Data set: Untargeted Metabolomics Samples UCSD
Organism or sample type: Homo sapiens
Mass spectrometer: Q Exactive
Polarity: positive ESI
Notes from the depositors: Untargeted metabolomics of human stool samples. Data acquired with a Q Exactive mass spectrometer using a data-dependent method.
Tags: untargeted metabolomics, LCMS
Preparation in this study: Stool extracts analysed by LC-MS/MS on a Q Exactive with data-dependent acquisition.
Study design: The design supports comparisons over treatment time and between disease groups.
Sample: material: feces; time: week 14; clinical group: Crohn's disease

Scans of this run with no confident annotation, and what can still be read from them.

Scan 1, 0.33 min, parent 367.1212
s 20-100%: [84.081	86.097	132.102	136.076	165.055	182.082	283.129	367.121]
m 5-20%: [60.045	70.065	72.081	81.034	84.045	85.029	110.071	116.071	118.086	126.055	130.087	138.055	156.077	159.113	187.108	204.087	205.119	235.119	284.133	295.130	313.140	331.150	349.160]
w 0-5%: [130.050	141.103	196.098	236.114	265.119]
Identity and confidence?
Low-mass fragments fit 159.113 C7H15N2O2+, 156.077 C6H10N3O2+, 138.055 C7H8NO2+, 136.076 C8H10NO+, 132.102 C6H14NO2+, 130.087 C6H12NO2+, 126.055 C6H8NO2+, 118.086 C5H12NO2+, 116.071 C5H10NO2+, 110.071 C5H8N3+, 86.097 C5H12N+, 85.029 C4H5O2+, 84.081 C5H10N+, 84.045 C4H6NO+, 81.034 C5H5O+, 72.081 C4H10N+, 70.065 C4H8N+, 60.045 C2H6NO+.

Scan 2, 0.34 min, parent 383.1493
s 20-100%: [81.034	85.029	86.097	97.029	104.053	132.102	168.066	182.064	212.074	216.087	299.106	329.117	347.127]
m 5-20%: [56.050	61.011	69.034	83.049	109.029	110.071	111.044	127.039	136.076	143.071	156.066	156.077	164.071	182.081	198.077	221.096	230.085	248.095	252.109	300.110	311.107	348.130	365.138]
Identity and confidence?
Ion C14H27N2O8S+, likely [M+H]+ of C14H26N2O8S; structure open. Class: Carboxylic acids and derivatives.
Annotated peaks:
365.138 C14H25N2O7S+ (loss of H2O)
347.127 C14H23N2O6S+ (loss of 2 H2O)
329.117 C14H21N2O5S+ (loss of 3 H2O)
311.107 C14H19N2O4S+ (loss of H8O4)
299.106 C13H19N2O4S+ (loss of CH8O4)
248.095 C10H18NO4S+
230.085 C10H16NO3S+
221.096 C8H17N2O3S+
216.087 C9H14NO5+
198.077 C9H12NO4+
182.081 C9H12NO3+
182.064 C9H12NOS+
168.066 C8H10NO3+
164.071 C9H10NO2+
156.066 C7H10NO3+
143.071 C7H11O3+
136.076 C8H10NO+
132.102 C6H14NO2+
127.039 C6H7O3+
111.044 C6H7O2+
109.029 C6H5O2+
104.053 C4H10NS+
97.029 C5H5O2+
86.097 C5H12N+
85.029 C4H5O2+
83.049 C5H7O+
81.034 C5H5O+
69.034 C4H5O+
61.011 C2H5S+
56.050 C3H6N+
Chance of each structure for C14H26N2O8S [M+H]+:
CSCCC(NCC(=O)C(O)C(O)C(O)CO)C(=O)NC(C)C(=O)O (in silico), p=0.09
CSCCC(NC(=O)C(C)NCC(=O)C(O)C(O)C(O)CO)C(=O)O (in silico), p=0.03
something else, p=0.88

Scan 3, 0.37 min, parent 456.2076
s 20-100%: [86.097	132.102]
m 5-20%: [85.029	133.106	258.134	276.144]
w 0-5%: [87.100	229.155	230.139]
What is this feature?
Ion C18H34NO12+, likely [M+H]+ of C18H33NO12; structure open.
Annotated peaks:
276.144 C12H22NO6+
258.134 C12H20NO5+
132.102 C6H14NO2+
86.097 C5H12N+
85.029 C4H5O2+
Chance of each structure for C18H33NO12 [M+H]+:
CC(C)CC(NCC1(O)OC(CO)C(OC2OC(CO)C(O)C(O)C2O)C1O)C(=O)O, p=0.10
CC(C)CC(NCC1(O)OCC(O)C(OC2OC(CO)C(O)C(O)C2O)C1O)C(=O)O, p=0.08
something else, p=0.82

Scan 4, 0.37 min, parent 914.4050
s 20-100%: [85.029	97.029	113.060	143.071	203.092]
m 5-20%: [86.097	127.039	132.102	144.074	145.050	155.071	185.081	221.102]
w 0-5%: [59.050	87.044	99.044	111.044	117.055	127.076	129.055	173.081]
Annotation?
Low-mass fragments fit 155.071 C8H11O3+, 145.050 C6H9O4+, 143.071 C7H11O3+, 132.102 C6H14NO2+, 127.039 C6H7O3+, 113.060 C6H9O2+, 97.029 C5H5O2+, 86.097 C5H12N+, 85.029 C4H5O2+.

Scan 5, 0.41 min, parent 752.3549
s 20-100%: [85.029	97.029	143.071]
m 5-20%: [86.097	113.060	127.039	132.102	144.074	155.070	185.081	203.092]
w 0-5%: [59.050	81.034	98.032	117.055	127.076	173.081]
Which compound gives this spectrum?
Ranked ion formulas (unconfirmed): C30H58NO20+ 0.57; C41H51N3NaO9+ 0.11. Assuming C30H58NO20+: assigned ions: 203.092 C9H15O5+, 185.081 C9H13O4+, 155.070 C8H11O3+, 143.071 C7H11O3+, 127.039 C6H7O3+, 117.055 C5H9O3+, 113.060 C6H9O2+, 97.029 C5H5O2+, 85.029 C4H5O2+, 59.050 C3H7O+.

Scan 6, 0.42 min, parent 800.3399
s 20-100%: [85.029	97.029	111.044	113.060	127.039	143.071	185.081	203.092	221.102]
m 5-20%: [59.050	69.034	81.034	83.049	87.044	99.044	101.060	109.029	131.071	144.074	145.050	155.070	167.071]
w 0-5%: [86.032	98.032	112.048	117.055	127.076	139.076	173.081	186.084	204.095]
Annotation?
Low-mass fragments fit 167.071 C9H11O3+, 155.070 C8H11O3+, 145.050 C6H9O4+, 143.071 C7H11O3+, 131.071 C6H11O3+, 127.039 C6H7O3+, 113.060 C6H9O2+, 111.044 C6H7O2+, 109.029 C6H5O2+, 101.060 C5H9O2+, 99.044 C5H7O2+, 97.029 C5H5O2+, 87.044 C4H7O2+, 85.029 C4H5O2+, 83.049 C5H7O+, 81.034 C5H5O+, 69.034 C4H5O+, 59.050 C3H7O+.

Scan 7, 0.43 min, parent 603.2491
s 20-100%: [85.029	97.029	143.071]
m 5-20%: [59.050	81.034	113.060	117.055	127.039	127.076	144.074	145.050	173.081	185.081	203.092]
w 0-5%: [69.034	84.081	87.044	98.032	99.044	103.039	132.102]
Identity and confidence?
Ion formula probably C24H43O17+.
Annotated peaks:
203.092 C9H15O5+
185.081 C9H13O4+
173.081 C8H13O4+
145.050 C6H9O4+
143.071 C7H11O3+
127.076 C7H11O2+
127.039 C6H7O3+
117.055 C5H9O3+
113.060 C6H9O2+
99.044 C5H7O2+
97.029 C5H5O2+
85.029 C4H5O2+
81.034 C5H5O+
59.050 C3H7O+

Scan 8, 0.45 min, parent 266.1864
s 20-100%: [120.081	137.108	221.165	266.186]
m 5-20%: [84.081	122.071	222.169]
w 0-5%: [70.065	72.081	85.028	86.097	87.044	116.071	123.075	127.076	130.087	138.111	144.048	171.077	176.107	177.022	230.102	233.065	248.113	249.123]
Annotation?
Ranked ion formulas (unconfirmed): C14H24N3O2+ 0.50. Assuming C14H24N3O2+: peaks explained: 221.165 C13H21N2O+, 137.108 C8H13N2+, 130.087 C6H12NO2+, 122.071 C6H8N3+, 120.081 C8H10N+, 116.071 C5H10NO2+, 87.044 C4H7O2+, 86.097 C5H12N+, 84.081 C5H10N+, 70.065 C4H8N+. Losses from the precursor: CH3NO to 221.165.

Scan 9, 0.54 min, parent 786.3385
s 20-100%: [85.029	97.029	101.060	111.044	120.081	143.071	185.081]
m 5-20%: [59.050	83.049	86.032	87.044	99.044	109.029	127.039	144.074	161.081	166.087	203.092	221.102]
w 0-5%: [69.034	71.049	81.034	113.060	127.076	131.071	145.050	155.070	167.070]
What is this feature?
Low-mass fragments fit 161.081 C7H13O4+, 143.071 C7H11O3+, 127.039 C6H7O3+, 120.081 C8H10N+, 111.044 C6H7O2+, 109.029 C6H5O2+, 101.060 C5H9O2+, 99.044 C5H7O2+, 97.029 C5H5O2+, 87.044 C4H7O2+, 85.029 C4H5O2+, 83.049 C5H7O+, 59.050 C3H7O+.

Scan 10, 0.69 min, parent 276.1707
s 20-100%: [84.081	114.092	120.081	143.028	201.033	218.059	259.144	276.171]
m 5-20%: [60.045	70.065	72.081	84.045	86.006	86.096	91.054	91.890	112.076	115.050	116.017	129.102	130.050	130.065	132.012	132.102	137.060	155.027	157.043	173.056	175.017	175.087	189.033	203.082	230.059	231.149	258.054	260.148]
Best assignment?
Ion formula probably C15H22N3O2+.
Annotated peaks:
276.171 C15H22N3O2+ precursor
259.144 C15H19N2O2+ (loss of NH3)
231.149 C14H19N2O+ (loss of CH3NO)
203.082 C11H11N2O2+ (loss of C4H11N)
175.087 C10H11N2O+
137.060 C8H9O2+
132.102 C6H14NO2+
130.065 C9H8N+
129.102 C6H13N2O+
120.081 C8H10N+
115.050 C4H7N2O2+
114.092 C6H12NO+
112.076 C6H10NO+
91.054 C7H7+
86.096 C5H12N+
84.081 C5H10N+
84.045 C4H6NO+
72.081 C4H10N+
70.065 C4H8N+
60.045 C2H6NO+

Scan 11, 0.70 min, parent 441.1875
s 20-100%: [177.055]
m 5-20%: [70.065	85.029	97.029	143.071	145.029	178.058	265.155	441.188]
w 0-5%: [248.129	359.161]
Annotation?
Ion C20H29N2O9+, likely [M+H]+ of C20H28N2O9; structure open. A better scan would help confirm this.
Annotated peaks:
441.188 C20H29N2O9+ precursor
359.161 C19H23N2O5+ (loss of CH6O4)
265.155 C14H21N2O3+
248.129 C14H18NO3+
177.055 C10H9O3+
145.029 C9H5O2+
143.071 C7H11O3+
97.029 C5H5O2+
85.029 C4H5O2+
70.065 C4H8N+
Chance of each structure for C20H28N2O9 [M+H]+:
O=C(CNC(Cc1ccc(O)cc1)C(=O)N1CCCC1C(=O)O)C(O)C(O)C(O)CO (in silico), p=0.06
O=C(O)C1CCCN1C(=O)C(Cc1ccc(O)cc1)NCC1(O)OC(CO)C(O)C1O (in silico), p=0.04
something else, p=0.90

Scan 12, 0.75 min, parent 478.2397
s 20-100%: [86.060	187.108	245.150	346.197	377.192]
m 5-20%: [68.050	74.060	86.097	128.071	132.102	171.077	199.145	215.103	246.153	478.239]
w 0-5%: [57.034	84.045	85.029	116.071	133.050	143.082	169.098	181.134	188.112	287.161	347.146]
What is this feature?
Ranked ion formulas (unconfirmed): C20H36N3O10+ 0.61. Top candidate: [M+H]+ of C20H35N3O10. Assuming C20H36N3O10+: fragment formulas: 377.192 C16H29N2O8+, 347.146 C14H23N2O8+, 346.197 C15H28N3O6+, 245.150 C11H21N2O4+, 215.103 C9H15N2O4+, 199.145 C10H19N2O2+, 187.108 C8H15N2O3+, 171.077 C7H11N2O3+, 169.098 C8H13N2O2+, 132.102 C6H14NO2+, 128.071 C6H10NO2+, 86.097 C5H12N+, 86.060 C4H8NO+, 85.029 C4H5O2+, 84.045 C4H6NO+, 74.060 C3H8NO+, 68.050 C4H6N+, 57.034 C3H5O+. Losses from the precursor: C5H8O4 to 346.197.

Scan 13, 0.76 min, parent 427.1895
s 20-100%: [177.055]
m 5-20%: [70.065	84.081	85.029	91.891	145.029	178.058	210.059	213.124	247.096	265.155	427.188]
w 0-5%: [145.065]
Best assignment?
Ranked ion formulas (unconfirmed): C20H31N2O6S+ 0.17. Low-mass fragments fit 85.029 C4H5O2+, 84.081 C5H10N+, 70.065 C4H8N+.

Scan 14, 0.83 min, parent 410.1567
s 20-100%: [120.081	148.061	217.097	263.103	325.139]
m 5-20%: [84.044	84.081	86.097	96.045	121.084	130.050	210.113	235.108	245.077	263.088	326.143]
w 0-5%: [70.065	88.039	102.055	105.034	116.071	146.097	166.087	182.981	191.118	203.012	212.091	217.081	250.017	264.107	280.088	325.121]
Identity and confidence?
Likely Phe-Asp-Glu, NC(Cc1ccccc1)C(=O)NC(CC(=O)O)C(=O)NC(CCC(=O)O)C(=O)O or a close isomer (C18H23N3O8, [M+H]+). Class: Polypeptides.
Annotated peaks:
325.139 C15H21N2O6+ (loss of C3H3NO2)
263.103 C13H15N2O4+
263.088 C9H15N2O7+
245.077 C9H13N2O6+
235.108 C12H15N2O3+
217.097 C12H13N2O2+
217.081 C8H13N2O5+
212.091 C10H14NO4+
210.113 C11H16NO3+
166.087 C9H12NO2+
148.061 C5H10NO4+
130.050 C5H8NO3+
120.081 C8H10N+
116.071 C5H10NO2+
105.034 C7H5O+
102.055 C4H8NO2+
96.045 C5H6NO+
88.039 C3H6NO2+
86.097 C5H12N+
84.081 C5H10N+
84.044 C4H6NO+
Chance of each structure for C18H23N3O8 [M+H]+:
Phe-Asp-Glu, NC(Cc1ccccc1)C(=O)NC(CC(=O)O)C(=O)NC(CCC(=O)O)C(=O)O, p=0.71
something else, p=0.29

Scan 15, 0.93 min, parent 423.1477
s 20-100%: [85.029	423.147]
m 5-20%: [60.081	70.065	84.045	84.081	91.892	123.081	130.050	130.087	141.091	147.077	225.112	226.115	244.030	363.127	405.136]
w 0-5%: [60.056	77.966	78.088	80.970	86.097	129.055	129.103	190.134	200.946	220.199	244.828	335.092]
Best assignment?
Ranked ion formulas (unconfirmed): C13H23N6O10+ 0.17. Losses from the precursor: C2H4O2 to 363.127. Low-mass fragments fit 147.077 C5H11N2O3+, 141.091 C8H13O2+, 130.087 C6H12NO2+, 130.050 C5H8NO3+, 129.055 C6H9O3+, 123.081 C8H11O+, 86.097 C5H12N+, 85.029 C4H5O2+, 84.081 C5H10N+, 84.045 C4H6NO+, 70.065 C4H8N+, 60.081 C3H10N+.

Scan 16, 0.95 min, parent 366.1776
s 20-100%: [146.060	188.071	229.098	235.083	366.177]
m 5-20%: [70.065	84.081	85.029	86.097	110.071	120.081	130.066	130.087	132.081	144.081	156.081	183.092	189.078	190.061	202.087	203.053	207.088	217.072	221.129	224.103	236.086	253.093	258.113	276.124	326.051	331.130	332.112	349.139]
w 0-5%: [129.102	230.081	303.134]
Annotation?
Ranked ion formulas (unconfirmed): C16H24N5O5+ 0.67. Top candidate: [M+H]+ of C16H23N5O5. Assuming C16H24N5O5+: fragments: 253.093 C10H13N4O4+, 235.083 C10H11N4O3+, 230.081 C13H12NO3+, 229.098 C13H13N2O2+, 224.103 C10H14N3O3+, 221.129 C12H17N2O2+, 217.072 C10H9N4O2+, 207.088 C9H11N4O2+, 202.087 C12H12NO2+, 190.061 C9H8N3O2+, 189.078 C9H9N4O+, 188.071 C11H10NO2+, 183.092 C12H11N2+, 156.081 C11H10N+, 146.060 C9H8NO+, 144.081 C10H10N+, 132.081 C9H10N+, 130.087 C6H12NO2+, 130.066 C9H8N+, 129.102 C6H13N2O+, 120.081 C8H10N+, 110.071 C5H8N3+, 86.097 C5H12N+, 85.029 C4H5O2+, 84.081 C5H10N+, 70.065 C4H8N+.
